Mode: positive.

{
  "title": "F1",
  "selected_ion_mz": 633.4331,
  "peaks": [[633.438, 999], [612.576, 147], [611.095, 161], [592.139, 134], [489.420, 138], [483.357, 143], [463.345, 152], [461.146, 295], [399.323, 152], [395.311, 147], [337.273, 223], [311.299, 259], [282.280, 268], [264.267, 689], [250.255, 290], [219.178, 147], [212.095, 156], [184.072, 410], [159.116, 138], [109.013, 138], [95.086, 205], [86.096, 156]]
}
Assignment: No formula scored well. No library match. Eluted at 606 s. Collision energy 15.

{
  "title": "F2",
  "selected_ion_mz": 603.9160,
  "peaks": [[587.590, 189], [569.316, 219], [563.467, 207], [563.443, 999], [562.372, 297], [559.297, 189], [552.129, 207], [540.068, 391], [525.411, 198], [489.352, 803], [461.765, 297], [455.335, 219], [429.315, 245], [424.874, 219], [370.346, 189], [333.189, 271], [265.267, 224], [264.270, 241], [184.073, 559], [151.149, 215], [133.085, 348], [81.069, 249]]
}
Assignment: No formula scored well. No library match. Eluted at 596 s. Collision energy 15.

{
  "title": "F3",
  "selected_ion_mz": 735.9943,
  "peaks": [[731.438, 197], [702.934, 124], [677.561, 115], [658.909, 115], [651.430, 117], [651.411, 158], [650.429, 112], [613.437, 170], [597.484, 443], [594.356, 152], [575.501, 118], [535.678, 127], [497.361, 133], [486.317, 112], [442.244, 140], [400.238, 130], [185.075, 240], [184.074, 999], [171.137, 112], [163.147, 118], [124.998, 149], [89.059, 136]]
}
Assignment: No formula scored well. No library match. The spectrum may be mixed. Eluted at 594 s. Collision energy 15.

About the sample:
Mass spectrometer: Waters SYNAPT G2-S
